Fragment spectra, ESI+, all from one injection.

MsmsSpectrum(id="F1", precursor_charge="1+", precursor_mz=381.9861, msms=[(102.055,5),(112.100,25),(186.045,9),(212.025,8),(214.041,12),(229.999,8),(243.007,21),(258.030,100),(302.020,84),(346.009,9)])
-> Reads as iron adduct ion (FeC13H12NO9+). It comes off at 2.3 min.

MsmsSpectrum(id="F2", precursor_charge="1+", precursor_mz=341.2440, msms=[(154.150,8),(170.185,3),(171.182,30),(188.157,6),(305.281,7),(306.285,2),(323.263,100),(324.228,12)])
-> The ion is C18H33N2O4+. A better scan would help confirm this. Much of the strong signal is not assigned to this ion. It comes off at 2.3 min.

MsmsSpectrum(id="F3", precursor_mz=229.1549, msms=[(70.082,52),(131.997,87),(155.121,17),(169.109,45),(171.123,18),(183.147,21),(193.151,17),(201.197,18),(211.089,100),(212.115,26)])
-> Formula: undetermined. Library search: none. It comes off at 2.4 min.

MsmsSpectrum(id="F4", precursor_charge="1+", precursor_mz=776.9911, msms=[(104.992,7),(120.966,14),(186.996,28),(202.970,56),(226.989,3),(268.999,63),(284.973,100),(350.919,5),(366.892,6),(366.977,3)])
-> Reads as salt cluster ion (C16H27O20PNa9+). It comes off at 2.8 min.

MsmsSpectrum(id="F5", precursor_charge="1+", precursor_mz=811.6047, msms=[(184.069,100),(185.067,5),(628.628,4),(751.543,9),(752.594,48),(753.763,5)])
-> Tentative composition C46H85NO8P+. The selected precursor is its M+1 isotope peak. It comes off at 20.9 min.

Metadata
Organism: Homo sapiens
Instrument: LTQ Velos ETD
Run details: clinical group: reference population, no known metabolic disease; method: LC-MS/MS lipidomics positive mode; material: blood plasma
Title: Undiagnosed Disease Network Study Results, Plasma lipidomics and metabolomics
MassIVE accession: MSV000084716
